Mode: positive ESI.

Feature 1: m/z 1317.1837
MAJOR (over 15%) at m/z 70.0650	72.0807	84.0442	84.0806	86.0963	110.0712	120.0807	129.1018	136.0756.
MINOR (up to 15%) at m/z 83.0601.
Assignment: By mass alone: 136.0756 C8H10NO+, 129.1018 C6H13N2O+, 120.0807 C8H10N+, 110.0712 C5H8N3+, 86.0963 C5H12N+, 84.0806 C5H10N+, 84.0442 C4H6NO+, 83.0601 C4H7N2+, 72.0807 C4H10N+, 70.0650 C4H8N+. Eluted at 300 s.

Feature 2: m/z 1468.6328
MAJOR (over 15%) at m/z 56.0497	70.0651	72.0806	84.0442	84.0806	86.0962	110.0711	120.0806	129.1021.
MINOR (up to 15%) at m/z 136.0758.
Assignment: By mass alone: 136.0758 C8H10NO+, 129.1021 C6H13N2O+, 120.0806 C8H10N+, 110.0711 C5H8N3+, 86.0962 C5H12N+, 84.0806 C5H10N+, 84.0442 C4H6NO+, 72.0806 C4H10N+, 70.0651 C4H8N+, 56.0497 C3H6N+. Eluted at 300 s.

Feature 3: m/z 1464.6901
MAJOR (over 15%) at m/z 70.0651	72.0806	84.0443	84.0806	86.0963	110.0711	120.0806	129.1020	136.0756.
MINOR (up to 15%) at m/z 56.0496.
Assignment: By mass alone: 136.0756 C8H10NO+, 129.1020 C6H13N2O+, 120.0806 C8H10N+, 110.0711 C5H8N3+, 86.0963 C5H12N+, 84.0806 C5H10N+, 84.0443 C4H6NO+, 72.0806 C4H10N+, 70.0651 C4H8N+, 56.0496 C3H6N+. Eluted at 300 s.

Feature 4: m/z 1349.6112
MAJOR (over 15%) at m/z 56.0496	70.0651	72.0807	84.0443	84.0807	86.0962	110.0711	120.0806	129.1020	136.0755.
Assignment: By mass alone: 136.0755 C8H10NO+, 129.1020 C6H13N2O+, 120.0806 C8H10N+, 110.0711 C5H8N3+, 86.0962 C5H12N+, 84.0807 C5H10N+, 84.0443 C4H6NO+, 72.0807 C4H10N+, 70.0651 C4H8N+, 56.0496 C3H6N+. Eluted at 300 s.

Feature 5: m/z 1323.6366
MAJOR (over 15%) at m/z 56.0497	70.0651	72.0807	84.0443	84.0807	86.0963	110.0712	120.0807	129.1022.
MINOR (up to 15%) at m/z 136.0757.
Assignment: By mass alone: 136.0757 C8H10NO+, 129.1022 C6H13N2O+, 120.0807 C8H10N+, 110.0712 C5H8N3+, 86.0963 C5H12N+, 84.0807 C5H10N+, 84.0443 C4H6NO+, 72.0807 C4H10N+, 70.0651 C4H8N+, 56.0497 C3H6N+. Eluted at 302 s.

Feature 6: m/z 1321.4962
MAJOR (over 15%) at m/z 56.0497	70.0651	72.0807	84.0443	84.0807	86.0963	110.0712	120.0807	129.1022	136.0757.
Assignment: By mass alone: 136.0757 C8H10NO+, 129.1022 C6H13N2O+, 120.0807 C8H10N+, 110.0712 C5H8N3+, 86.0963 C5H12N+, 84.0807 C5H10N+, 84.0443 C4H6NO+, 72.0807 C4H10N+, 70.0651 C4H8N+, 56.0497 C3H6N+. Eluted at 303 s.

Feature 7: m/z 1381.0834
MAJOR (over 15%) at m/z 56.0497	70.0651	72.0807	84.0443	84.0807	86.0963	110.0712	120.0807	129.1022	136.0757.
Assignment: By mass alone: 136.0757 C8H10NO+, 129.1022 C6H13N2O+, 120.0807 C8H10N+, 110.0712 C5H8N3+, 86.0963 C5H12N+, 84.0807 C5H10N+, 84.0443 C4H6NO+, 72.0807 C4H10N+, 70.0651 C4H8N+, 56.0497 C3H6N+. Eluted at 303 s.

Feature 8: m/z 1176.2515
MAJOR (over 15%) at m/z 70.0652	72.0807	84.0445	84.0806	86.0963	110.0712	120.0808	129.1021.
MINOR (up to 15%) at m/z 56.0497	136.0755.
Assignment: By mass alone: 136.0755 C8H10NO+, 129.1021 C6H13N2O+, 120.0808 C8H10N+, 110.0712 C5H8N3+, 86.0963 C5H12N+, 84.0806 C5H10N+, 84.0445 C4H6NO+, 72.0807 C4H10N+, 70.0652 C4H8N+, 56.0497 C3H6N+. Eluted at 304 s.

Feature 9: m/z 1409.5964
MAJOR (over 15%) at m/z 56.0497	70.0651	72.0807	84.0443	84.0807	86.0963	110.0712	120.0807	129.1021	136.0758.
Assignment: By mass alone: 136.0758 C8H10NO+, 129.1021 C6H13N2O+, 120.0807 C8H10N+, 110.0712 C5H8N3+, 86.0963 C5H12N+, 84.0807 C5H10N+, 84.0443 C4H6NO+, 72.0807 C4H10N+, 70.0651 C4H8N+, 56.0497 C3H6N+. Eluted at 304 s.

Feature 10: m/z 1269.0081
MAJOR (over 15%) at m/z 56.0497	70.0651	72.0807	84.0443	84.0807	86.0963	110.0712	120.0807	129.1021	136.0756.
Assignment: By mass alone: 136.0756 C8H10NO+, 129.1021 C6H13N2O+, 120.0807 C8H10N+, 110.0712 C5H8N3+, 86.0963 C5H12N+, 84.0807 C5H10N+, 84.0443 C4H6NO+, 72.0807 C4H10N+, 70.0651 C4H8N+, 56.0497 C3H6N+. Eluted at 304 s.

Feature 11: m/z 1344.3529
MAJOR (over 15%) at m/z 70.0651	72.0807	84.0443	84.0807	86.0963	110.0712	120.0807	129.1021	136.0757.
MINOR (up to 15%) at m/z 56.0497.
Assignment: By mass alone: 136.0757 C8H10NO+, 129.1021 C6H13N2O+, 120.0807 C8H10N+, 110.0712 C5H8N3+, 86.0963 C5H12N+, 84.0807 C5H10N+, 84.0443 C4H6NO+, 72.0807 C4H10N+, 70.0651 C4H8N+, 56.0497 C3H6N+. Eluted at 304 s.

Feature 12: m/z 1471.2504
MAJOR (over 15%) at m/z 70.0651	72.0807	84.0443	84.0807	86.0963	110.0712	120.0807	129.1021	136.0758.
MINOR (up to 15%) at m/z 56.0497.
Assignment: By mass alone: 136.0758 C8H10NO+, 129.1021 C6H13N2O+, 120.0807 C8H10N+, 110.0712 C5H8N3+, 86.0963 C5H12N+, 84.0807 C5H10N+, 84.0443 C4H6NO+, 72.0807 C4H10N+, 70.0651 C4H8N+, 56.0497 C3H6N+. Eluted at 304 s.

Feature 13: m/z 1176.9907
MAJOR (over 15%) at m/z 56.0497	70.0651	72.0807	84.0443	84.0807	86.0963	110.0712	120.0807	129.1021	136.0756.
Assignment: By mass alone: 136.0756 C8H10NO+, 129.1021 C6H13N2O+, 120.0807 C8H10N+, 110.0712 C5H8N3+, 86.0963 C5H12N+, 84.0807 C5H10N+, 84.0443 C4H6NO+, 72.0807 C4H10N+, 70.0651 C4H8N+, 56.0497 C3H6N+. Eluted at 305 s.

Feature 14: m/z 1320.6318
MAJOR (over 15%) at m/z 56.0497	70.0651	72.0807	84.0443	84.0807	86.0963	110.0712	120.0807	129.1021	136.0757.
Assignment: By mass alone: 136.0757 C8H10NO+, 129.1021 C6H13N2O+, 120.0807 C8H10N+, 110.0712 C5H8N3+, 86.0963 C5H12N+, 84.0807 C5H10N+, 84.0443 C4H6NO+, 72.0807 C4H10N+, 70.0651 C4H8N+, 56.0497 C3H6N+. Eluted at 305 s.

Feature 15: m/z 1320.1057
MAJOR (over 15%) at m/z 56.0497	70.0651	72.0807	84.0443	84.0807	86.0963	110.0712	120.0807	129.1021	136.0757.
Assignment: By mass alone: 136.0757 C8H10NO+, 129.1021 C6H13N2O+, 120.0807 C8H10N+, 110.0712 C5H8N3+, 86.0963 C5H12N+, 84.0807 C5H10N+, 84.0443 C4H6NO+, 72.0807 C4H10N+, 70.0651 C4H8N+, 56.0497 C3H6N+. Eluted at 306 s.

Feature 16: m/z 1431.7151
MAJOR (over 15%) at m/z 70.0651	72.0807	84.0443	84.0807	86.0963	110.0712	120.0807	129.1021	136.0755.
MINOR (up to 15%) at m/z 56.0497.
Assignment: By mass alone: 136.0755 C8H10NO+, 129.1021 C6H13N2O+, 120.0807 C8H10N+, 110.0712 C5H8N3+, 86.0963 C5H12N+, 84.0807 C5H10N+, 84.0443 C4H6NO+, 72.0807 C4H10N+, 70.0651 C4H8N+, 56.0497 C3H6N+. Eluted at 306 s.

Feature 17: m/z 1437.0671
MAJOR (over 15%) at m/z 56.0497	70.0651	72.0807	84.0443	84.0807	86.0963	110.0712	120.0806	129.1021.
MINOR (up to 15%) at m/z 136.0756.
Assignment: By mass alone: 136.0756 C8H10NO+, 129.1021 C6H13N2O+, 120.0806 C8H10N+, 110.0712 C5H8N3+, 86.0963 C5H12N+, 84.0807 C5H10N+, 84.0443 C4H6NO+, 72.0807 C4H10N+, 70.0651 C4H8N+, 56.0497 C3H6N+. Eluted at 306 s.

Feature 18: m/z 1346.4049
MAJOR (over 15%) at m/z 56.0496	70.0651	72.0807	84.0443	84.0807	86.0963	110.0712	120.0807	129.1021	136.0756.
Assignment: By mass alone: 136.0756 C8H10NO+, 129.1021 C6H13N2O+, 120.0807 C8H10N+, 110.0712 C5H8N3+, 86.0963 C5H12N+, 84.0807 C5H10N+, 84.0443 C4H6NO+, 72.0807 C4H10N+, 70.0651 C4H8N+, 56.0496 C3H6N+. Eluted at 306 s.

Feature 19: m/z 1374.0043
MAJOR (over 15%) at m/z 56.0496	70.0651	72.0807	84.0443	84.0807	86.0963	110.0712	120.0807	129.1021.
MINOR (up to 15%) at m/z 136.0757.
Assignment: By mass alone: 136.0757 C8H10NO+, 129.1021 C6H13N2O+, 120.0807 C8H10N+, 110.0712 C5H8N3+, 86.0963 C5H12N+, 84.0807 C5H10N+, 84.0443 C4H6NO+, 72.0807 C4H10N+, 70.0651 C4H8N+, 56.0496 C3H6N+. Eluted at 308 s.

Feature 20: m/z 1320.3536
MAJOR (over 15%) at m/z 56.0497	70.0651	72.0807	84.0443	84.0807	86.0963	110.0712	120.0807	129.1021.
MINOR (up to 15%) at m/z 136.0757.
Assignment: By mass alone: 136.0757 C8H10NO+, 129.1021 C6H13N2O+, 120.0807 C8H10N+, 110.0712 C5H8N3+, 86.0963 C5H12N+, 84.0807 C5H10N+, 84.0443 C4H6NO+, 72.0807 C4H10N+, 70.0651 C4H8N+, 56.0497 C3H6N+. Eluted at 309 s.

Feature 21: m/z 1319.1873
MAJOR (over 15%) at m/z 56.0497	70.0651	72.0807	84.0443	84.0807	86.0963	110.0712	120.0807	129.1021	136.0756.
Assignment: By mass alone: 136.0756 C8H10NO+, 129.1021 C6H13N2O+, 120.0807 C8H10N+, 110.0712 C5H8N3+, 86.0963 C5H12N+, 84.0807 C5H10N+, 84.0443 C4H6NO+, 72.0807 C4H10N+, 70.0651 C4H8N+, 56.0497 C3H6N+. Eluted at 310 s.

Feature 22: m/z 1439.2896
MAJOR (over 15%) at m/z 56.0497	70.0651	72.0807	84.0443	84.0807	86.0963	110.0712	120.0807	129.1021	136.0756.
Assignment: By mass alone: 136.0756 C8H10NO+, 129.1021 C6H13N2O+, 120.0807 C8H10N+, 110.0712 C5H8N3+, 86.0963 C5H12N+, 84.0807 C5H10N+, 84.0443 C4H6NO+, 72.0807 C4H10N+, 70.0651 C4H8N+, 56.0497 C3H6N+. Eluted at 312 s.

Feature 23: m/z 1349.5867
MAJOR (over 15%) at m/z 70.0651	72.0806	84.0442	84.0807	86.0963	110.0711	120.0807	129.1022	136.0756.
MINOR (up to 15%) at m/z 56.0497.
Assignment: Tentative composition C68H81N14O16+. (p = 0.53). Eluted at 312 s.
Peaks:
  56.0497: C3H6N+
  70.0651: C4H8N+
  72.0806: C4H10N+
  84.0442: C4H6NO+
  84.0807: C5H10N+
  86.0963: C5H12N+
  110.0711: C5H8N3+
  120.0807: C8H10N+
  129.1022: C6H13N2O+
  136.0756: C8H10NO+

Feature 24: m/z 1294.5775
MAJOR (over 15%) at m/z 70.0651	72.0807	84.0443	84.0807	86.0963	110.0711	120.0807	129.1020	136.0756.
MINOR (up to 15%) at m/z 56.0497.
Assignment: By mass alone: 136.0756 C8H10NO+, 129.1020 C6H13N2O+, 120.0807 C8H10N+, 110.0711 C5H8N3+, 86.0963 C5H12N+, 84.0807 C5H10N+, 84.0443 C4H6NO+, 72.0807 C4H10N+, 70.0651 C4H8N+, 56.0497 C3H6N+. Eluted at 312 s.

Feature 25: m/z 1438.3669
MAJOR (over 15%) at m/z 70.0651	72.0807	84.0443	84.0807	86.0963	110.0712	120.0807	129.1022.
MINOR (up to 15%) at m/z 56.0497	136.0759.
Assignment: By mass alone: 136.0759 C8H10NO+, 129.1022 C6H13N2O+, 120.0807 C8H10N+, 110.0712 C5H8N3+, 86.0963 C5H12N+, 84.0807 C5H10N+, 84.0443 C4H6NO+, 72.0807 C4H10N+, 70.0651 C4H8N+, 56.0497 C3H6N+. Eluted at 313 s.

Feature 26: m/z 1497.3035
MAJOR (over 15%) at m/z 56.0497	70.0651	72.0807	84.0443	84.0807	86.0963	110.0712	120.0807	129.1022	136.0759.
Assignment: By mass alone: 136.0759 C8H10NO+, 129.1022 C6H13N2O+, 120.0807 C8H10N+, 110.0712 C5H8N3+, 86.0963 C5H12N+, 84.0807 C5H10N+, 84.0443 C4H6NO+, 72.0807 C4H10N+, 70.0651 C4H8N+, 56.0497 C3H6N+. Eluted at 313 s.

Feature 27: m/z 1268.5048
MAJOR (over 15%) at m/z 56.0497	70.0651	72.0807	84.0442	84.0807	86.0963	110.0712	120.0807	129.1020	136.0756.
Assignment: By mass alone: 136.0756 C8H10NO+, 129.1020 C6H13N2O+, 120.0807 C8H10N+, 110.0712 C5H8N3+, 86.0963 C5H12N+, 84.0807 C5H10N+, 84.0442 C4H6NO+, 72.0807 C4H10N+, 70.0651 C4H8N+, 56.0497 C3H6N+. Eluted at 313 s.

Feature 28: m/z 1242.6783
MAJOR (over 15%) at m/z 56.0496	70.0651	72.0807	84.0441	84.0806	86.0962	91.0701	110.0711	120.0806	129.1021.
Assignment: By mass alone: 129.1021 C6H13N2O+, 120.0806 C8H10N+, 110.0711 C5H8N3+, 86.0962 C5H12N+, 84.0806 C5H10N+, 84.0441 C4H6NO+, 72.0807 C4H10N+, 70.0651 C4H8N+, 56.0496 C3H6N+. Eluted at 313 s.

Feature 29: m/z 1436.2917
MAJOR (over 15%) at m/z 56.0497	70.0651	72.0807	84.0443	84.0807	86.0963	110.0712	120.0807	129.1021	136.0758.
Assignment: By mass alone: 136.0758 C8H10NO+, 129.1021 C6H13N2O+, 120.0807 C8H10N+, 110.0712 C5H8N3+, 86.0963 C5H12N+, 84.0807 C5H10N+, 84.0443 C4H6NO+, 72.0807 C4H10N+, 70.0651 C4H8N+, 56.0497 C3H6N+. Eluted at 316 s.

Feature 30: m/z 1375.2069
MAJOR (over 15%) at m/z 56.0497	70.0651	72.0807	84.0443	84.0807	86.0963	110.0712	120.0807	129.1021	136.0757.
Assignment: By mass alone: 136.0757 C8H10NO+, 129.1021 C6H13N2O+, 120.0807 C8H10N+, 110.0712 C5H8N3+, 86.0963 C5H12N+, 84.0807 C5H10N+, 84.0443 C4H6NO+, 72.0807 C4H10N+, 70.0651 C4H8N+, 56.0497 C3H6N+. Eluted at 316 s.

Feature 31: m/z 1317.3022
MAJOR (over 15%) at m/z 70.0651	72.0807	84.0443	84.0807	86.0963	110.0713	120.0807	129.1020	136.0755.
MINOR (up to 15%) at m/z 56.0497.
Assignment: By mass alone: 136.0755 C8H10NO+, 129.1020 C6H13N2O+, 120.0807 C8H10N+, 110.0713 C5H8N3+, 86.0963 C5H12N+, 84.0807 C5H10N+, 84.0443 C4H6NO+, 72.0807 C4H10N+, 70.0651 C4H8N+, 56.0497 C3H6N+. Eluted at 316 s.

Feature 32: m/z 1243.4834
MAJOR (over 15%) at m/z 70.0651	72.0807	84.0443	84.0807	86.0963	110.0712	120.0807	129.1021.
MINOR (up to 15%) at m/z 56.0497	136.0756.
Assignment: By mass alone: 136.0756 C8H10NO+, 129.1021 C6H13N2O+, 120.0807 C8H10N+, 110.0712 C5H8N3+, 86.0963 C5H12N+, 84.0807 C5H10N+, 84.0443 C4H6NO+, 72.0807 C4H10N+, 70.0651 C4H8N+, 56.0497 C3H6N+. Eluted at 317 s.

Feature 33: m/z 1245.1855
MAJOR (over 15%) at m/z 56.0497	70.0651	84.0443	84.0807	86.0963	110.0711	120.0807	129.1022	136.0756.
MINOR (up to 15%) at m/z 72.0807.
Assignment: By mass alone: 136.0756 C8H10NO+, 129.1022 C6H13N2O+, 120.0807 C8H10N+, 110.0711 C5H8N3+, 86.0963 C5H12N+, 84.0807 C5H10N+, 84.0443 C4H6NO+, 72.0807 C4H10N+, 70.0651 C4H8N+, 56.0497 C3H6N+. Eluted at 317 s.

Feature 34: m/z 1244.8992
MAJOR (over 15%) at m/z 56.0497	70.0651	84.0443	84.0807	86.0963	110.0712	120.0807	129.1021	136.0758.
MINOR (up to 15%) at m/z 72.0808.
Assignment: By mass alone: 136.0758 C8H10NO+, 129.1021 C6H13N2O+, 120.0807 C8H10N+, 110.0712 C5H8N3+, 86.0963 C5H12N+, 84.0807 C5H10N+, 84.0443 C4H6NO+, 72.0808 C4H10N+, 70.0651 C4H8N+, 56.0497 C3H6N+. Eluted at 318 s.

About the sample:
Species: Mus musculus
MS platform: Q Exactive
Material: blood serum
Genotype: Baat knockout
Extract: 70% methanol
Study: BAAT knockout mouse metabolome
Accession: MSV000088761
